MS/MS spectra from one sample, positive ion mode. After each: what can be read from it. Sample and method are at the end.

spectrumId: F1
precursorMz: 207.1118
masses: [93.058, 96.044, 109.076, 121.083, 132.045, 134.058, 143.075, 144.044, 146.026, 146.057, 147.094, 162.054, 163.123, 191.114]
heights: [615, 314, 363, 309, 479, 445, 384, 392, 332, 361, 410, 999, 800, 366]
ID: Likely formula C11H14N2O2 ([M+H]+, ion C11H15N2O2+). Much of the strong signal is not assigned to this ion. Observed at 1.5 min.

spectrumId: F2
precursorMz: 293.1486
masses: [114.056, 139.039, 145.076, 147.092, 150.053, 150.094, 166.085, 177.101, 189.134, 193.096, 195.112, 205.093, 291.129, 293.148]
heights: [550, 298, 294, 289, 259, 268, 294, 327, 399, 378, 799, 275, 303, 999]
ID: Tentative composition C15H21N2O4+. Observed at 1.6 min.

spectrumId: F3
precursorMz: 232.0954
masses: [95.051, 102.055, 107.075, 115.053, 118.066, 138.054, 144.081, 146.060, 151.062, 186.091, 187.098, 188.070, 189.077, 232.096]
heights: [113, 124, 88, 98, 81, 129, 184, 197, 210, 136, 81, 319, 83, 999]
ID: Composition C13H14NO3+; not identified further. This scan alone may not settle the call. Observed at 1.4 min.

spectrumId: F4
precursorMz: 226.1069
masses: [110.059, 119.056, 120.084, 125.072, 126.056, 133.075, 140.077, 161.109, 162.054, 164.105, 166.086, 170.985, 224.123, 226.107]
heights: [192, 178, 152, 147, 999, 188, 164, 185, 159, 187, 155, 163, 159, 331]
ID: Tentative composition C11H16NO4+. Observed at 1.5 min.

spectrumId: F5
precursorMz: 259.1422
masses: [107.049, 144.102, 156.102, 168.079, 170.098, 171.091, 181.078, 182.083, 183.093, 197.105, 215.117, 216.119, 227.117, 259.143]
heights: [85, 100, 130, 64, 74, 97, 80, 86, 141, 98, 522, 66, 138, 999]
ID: Likely formula C15H18N2O2 ([M+H]+, ion C15H19N2O2+). This scan alone may not settle the call. Estimated probability 0.74. Observed at 1.5 min.
Peaks: 259.143 C15H19N2O2+ precursor; 227.117 C14H15N2O+ loss of CH4O; 215.117 C13H15N2O+ loss of C2H4O; 183.093 C12H11N2+ loss of C3H8O2; 182.083 C12H10N2+•; 171.091 C11H11N2+ loss of C4H8O2; 156.102 C8H14NO2+; 144.102 C7H14NO2+; 107.049 C7H7O+

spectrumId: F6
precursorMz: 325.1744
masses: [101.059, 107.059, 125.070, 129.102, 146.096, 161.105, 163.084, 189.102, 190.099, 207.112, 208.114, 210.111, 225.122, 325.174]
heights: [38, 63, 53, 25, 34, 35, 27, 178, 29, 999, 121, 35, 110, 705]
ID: Tentative composition C16H25N2O5+. This scan alone may not settle the call. Estimated probability 0.82. Observed at 1.6 min.
Peaks: 325.174 C16H25N2O5+ precursor; 225.122 C11H17N2O3+; 207.112 C11H15N2O2+; 189.102 C11H13N2O+; 107.059 C6H7N2+

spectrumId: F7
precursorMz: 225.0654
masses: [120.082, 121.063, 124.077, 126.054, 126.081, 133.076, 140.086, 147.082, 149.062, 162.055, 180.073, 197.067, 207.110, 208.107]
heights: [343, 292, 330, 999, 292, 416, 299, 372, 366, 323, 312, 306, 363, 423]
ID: Tentative composition C13H9N2O2+. Another ion of the same compound would help confirm this. Much of the strong signal is not assigned to this ion. Observed at 1.6 min.

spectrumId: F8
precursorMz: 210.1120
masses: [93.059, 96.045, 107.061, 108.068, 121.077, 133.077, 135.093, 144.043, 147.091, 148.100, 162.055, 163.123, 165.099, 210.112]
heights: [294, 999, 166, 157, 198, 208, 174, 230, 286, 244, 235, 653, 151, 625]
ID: Likely formula C11H15NO3 ([M+H]+, ion C11H16NO3+). Observed at 1.5 min.

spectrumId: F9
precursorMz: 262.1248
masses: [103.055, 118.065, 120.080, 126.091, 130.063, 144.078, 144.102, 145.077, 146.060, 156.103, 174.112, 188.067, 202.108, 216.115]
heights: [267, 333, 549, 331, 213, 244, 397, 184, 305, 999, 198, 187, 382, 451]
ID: Low-mass fragments fit 126.091 C7H12NO+, 120.080 C8H10N+, 118.065 C8H8N+, 103.055 C8H7+. Possible markers: 120.080 (phenylalanine immonium). No formula scored well. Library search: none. Observed at 1.4 min.

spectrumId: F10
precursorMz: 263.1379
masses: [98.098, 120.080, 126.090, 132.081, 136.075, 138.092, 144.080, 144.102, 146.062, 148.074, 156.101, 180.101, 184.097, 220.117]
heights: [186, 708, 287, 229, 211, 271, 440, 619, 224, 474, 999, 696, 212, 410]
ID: Tentative composition C14H19N2O3+. Observed at 1.4 min.

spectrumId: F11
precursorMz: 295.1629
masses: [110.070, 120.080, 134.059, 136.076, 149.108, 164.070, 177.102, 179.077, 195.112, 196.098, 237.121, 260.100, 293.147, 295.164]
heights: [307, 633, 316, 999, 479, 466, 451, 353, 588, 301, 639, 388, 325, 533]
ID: [M+H]+ of C15H22N2O4; a weak lead is H-Tyr-Ile-OH, CCC(C)C(NC(=O)C(N)Cc1ccc(O)cc1)C(=O)O or something close to it. Likely class: Carboxylic acids and derivatives. This scan alone may not settle the call. Estimated probability 0.54. Observed at 1.6 min.
Peaks: 295.164 C15H23N2O4+ precursor; 196.098 C10H14NO3+ loss of C5H9NO; 195.112 C10H15N2O2+; 177.102 C10H13N2O+; 164.070 C9H10NO2+; 149.108 C9H13N2+; 136.076 C8H10NO+; 134.059 C8H8NO+; 120.080 C8H10N+

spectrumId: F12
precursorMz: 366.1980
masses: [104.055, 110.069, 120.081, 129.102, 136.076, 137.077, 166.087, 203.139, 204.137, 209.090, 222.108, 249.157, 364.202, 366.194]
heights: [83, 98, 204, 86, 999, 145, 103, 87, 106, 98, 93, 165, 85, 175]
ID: Low-mass fragments fit 129.102 C6H13N2O+, 120.081 C8H10N+. Possible markers: 120.081 (phenylalanine immonium). No formula scored well. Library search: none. Observed at 1.5 min.

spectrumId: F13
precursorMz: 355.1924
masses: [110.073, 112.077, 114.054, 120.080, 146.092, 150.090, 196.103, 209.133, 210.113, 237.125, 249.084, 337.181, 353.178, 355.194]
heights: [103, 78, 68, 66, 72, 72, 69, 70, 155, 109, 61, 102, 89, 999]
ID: Low-mass fragments fit 146.092 C5H12N3O2+, 120.080 C8H10N+. Possible markers: 120.080 (phenylalanine immonium). No formula scored well. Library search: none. Observed at 1.6 min.

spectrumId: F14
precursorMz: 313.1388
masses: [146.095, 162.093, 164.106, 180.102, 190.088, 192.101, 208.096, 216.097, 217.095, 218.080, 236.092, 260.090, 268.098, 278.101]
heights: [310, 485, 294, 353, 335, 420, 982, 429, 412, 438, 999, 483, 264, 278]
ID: Tentative composition C14H21N2O6+. Estimated probability 0.59. Observed at 1.5 min.
Peaks: 278.101 C14H16NO5+ loss of H2O + NH3; 236.092 C12H14NO4+ loss of C2H7NO2; 218.080 C12H12NO3+ loss of C2H9NO3; 208.096 C11H14NO3+; 180.102 C10H14NO2+; 164.106 C10H14NO+

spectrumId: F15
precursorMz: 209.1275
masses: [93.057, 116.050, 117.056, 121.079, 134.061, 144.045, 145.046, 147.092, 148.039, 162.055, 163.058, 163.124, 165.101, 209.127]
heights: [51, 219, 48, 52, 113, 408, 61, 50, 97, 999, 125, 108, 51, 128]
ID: Composition C11H17N2O2+; not identified further. This scan alone may not settle the call. Much of the strong signal is not assigned to this ion. Observed at 1.7 min.

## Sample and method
Sample origin: Homo sapiens
MS platform: maXis
Study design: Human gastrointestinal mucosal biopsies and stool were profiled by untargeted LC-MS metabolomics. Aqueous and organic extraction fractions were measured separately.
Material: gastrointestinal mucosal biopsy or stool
Method: aqueous extract, maXis
Study: Human dataset
Keywords: Human, Gastrointestinal tract
